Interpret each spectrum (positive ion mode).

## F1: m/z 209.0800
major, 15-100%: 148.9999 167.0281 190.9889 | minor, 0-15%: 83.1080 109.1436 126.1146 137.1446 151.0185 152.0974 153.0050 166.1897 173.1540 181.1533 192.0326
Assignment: Ion formula probably C11H13O4+. This scan alone may not settle the call. Some main peaks are unassigned, so the spectrum may be mixed. Retention 88.6 min.

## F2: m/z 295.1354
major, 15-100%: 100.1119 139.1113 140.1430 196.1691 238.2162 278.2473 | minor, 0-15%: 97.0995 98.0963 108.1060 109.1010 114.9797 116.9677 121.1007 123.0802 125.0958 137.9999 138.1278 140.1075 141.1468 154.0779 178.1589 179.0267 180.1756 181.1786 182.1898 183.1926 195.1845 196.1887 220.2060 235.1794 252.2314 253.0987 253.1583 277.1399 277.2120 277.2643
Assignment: Low-mass fragments fit 139.1113 C9H15O+, 121.1007 C9H13+. Retention 88.7 min.

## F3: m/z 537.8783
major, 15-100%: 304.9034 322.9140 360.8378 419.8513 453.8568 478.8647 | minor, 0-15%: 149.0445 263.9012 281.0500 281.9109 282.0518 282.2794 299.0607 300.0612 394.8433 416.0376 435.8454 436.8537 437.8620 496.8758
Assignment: Likely inorganic or metal-containing ion. (p = 0.80). Retention 88.8 min.

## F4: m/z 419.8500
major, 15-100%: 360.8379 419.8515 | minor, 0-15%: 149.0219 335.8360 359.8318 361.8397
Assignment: Likely inorganic or metal-containing ion. (p = 0.80). Retention 88.8 min.

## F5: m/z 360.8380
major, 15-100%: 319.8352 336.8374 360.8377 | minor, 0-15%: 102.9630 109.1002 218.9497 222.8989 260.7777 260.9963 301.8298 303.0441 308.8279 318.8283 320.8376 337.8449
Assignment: Likely inorganic or metal-containing ion. (p = 0.80). Retention 88.9 min.

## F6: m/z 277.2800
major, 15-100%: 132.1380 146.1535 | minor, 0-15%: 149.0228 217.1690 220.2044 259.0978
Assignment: No confident match or formula. Retention 89.3 min.

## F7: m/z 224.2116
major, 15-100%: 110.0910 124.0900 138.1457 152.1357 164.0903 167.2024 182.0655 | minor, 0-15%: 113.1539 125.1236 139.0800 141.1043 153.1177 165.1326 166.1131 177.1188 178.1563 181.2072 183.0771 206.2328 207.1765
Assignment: The ion is C13H26N3+. This scan alone may not settle the call. Some main peaks are unassigned, so the spectrum may be mixed. Retention 89.6 min.

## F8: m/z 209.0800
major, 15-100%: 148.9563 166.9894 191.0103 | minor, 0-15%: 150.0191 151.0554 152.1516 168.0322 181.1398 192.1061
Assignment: Ion formula probably C11H13O4+. This scan alone may not settle the call. Some main peaks are unassigned, so the spectrum may be mixed. Retention 89.7 min.

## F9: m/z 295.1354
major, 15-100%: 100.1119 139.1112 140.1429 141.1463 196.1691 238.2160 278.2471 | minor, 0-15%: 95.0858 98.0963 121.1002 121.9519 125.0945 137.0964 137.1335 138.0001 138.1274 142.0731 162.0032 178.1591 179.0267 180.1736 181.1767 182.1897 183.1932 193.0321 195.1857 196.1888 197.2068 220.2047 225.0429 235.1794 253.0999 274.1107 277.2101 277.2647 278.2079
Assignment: No annotation. Retention 89.8 min.

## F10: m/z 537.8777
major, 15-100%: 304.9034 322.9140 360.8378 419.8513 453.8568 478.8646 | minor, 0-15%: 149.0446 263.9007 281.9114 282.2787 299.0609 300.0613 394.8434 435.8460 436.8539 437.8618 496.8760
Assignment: Likely inorganic or metal-containing ion. (p = 0.80). Retention 89.9 min.

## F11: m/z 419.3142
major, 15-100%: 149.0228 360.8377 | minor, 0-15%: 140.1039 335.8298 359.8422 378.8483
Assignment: Likely formula C26H42O4 ([M+H]+, ion C26H43O4+). Some main peaks are unassigned, so the spectrum may be mixed. Retention 89.9 min.

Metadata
Sample origin: Homo sapiens
Acquired on: LTQ Orbitrap Velos
Sample: extract: MPLEx chloroform/methanol, organic phase; method: lipidomics, positive mode, LTQ Orbitrap Velos, HSS T3 column; time: 0 h; material: primary human airway epithelial cells; treatment: icMERS-CoV infection
Data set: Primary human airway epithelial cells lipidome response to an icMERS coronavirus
